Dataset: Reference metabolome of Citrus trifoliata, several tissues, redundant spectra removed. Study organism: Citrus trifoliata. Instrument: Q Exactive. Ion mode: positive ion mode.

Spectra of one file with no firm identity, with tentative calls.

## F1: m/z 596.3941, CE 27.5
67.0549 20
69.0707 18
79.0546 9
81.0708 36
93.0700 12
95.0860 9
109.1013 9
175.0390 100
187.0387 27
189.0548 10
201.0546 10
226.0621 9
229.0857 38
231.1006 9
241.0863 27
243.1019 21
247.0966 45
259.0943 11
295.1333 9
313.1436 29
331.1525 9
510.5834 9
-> Candidate ion formulas, none certain: C36H54NO6+, score 0.56. Under C36H54NO6+: fragments: 313.1436 C19H21O4+, 295.1333 C19H19O3+, 247.0966 C14H15O4+, 243.1019 C15H15O3+, 241.0863 C15H13O3+, 229.0857 C14H13O3+, 201.0546 C12H9O3+, 189.0548 C11H9O3+, 187.0387 C11H7O3+, 175.0390 C10H7O3+, 109.1013 C8H13+, 95.0860 C7H11+, 93.0700 C7H9+, 81.0708 C6H9+, 79.0546 C6H7+, 69.0707 C5H9+, 67.0549 C5H7+.

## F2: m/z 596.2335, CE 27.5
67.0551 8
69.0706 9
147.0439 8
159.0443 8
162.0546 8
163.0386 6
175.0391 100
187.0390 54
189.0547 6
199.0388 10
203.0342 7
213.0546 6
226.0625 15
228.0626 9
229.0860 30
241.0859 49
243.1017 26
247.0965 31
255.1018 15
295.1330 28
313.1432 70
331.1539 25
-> Best ion formula, uncertain: C28H38NO13+.
Fragment ions: 67.0551 C5H7+; 69.0706 C5H9+; 147.0439 C9H7O2+; 159.0443 C10H7O2+; 162.0546 C9H8NO2+; 163.0386 C9H7O3+; 175.0391 C10H7O3+; 187.0390 C11H7O3+; 189.0547 C11H9O3+; 199.0388 C12H7O3+; 203.0342 C11H7O4+; 213.0546 C13H9O3+; 226.0625 C14H10O3+•; 229.0860 C14H13O3+; 241.0859 C15H13O3+; 243.1017 C15H15O3+; 247.0965 C14H15O4+; 255.1018 C16H15O3+; 295.1330 C19H19O3+; 313.1432 C19H21O4+; 331.1539 C19H23O5+

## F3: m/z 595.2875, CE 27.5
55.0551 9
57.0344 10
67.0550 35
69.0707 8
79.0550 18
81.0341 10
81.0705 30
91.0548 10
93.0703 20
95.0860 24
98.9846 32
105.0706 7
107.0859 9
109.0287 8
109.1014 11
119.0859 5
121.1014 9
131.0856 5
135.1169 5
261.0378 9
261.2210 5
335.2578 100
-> A weak lead: LPI 18:3, C27H47O12P, [M+H]+.
Fragment ions: 55.0551 C4H7+; 57.0344 C3H5O+; 67.0550 C5H7+; 69.0707 C5H9+; 79.0550 C6H7+; 81.0341 C5H5O+; 81.0705 C6H9+; 91.0548 C7H7+; 93.0703 C7H9+; 95.0860 C7H11+; 98.9846 H4O4P+; 105.0706 C8H9+; 107.0859 C8H11+; 109.0287 C6H5O2+; 109.1014 C8H13+; 119.0859 C9H11+; 121.1014 C9H13+; 131.0856 C10H11+; 135.1169 C10H15+; 261.0378 C6H14O9P+; 261.2210 C18H29O+; 335.2578 C21H35O3+
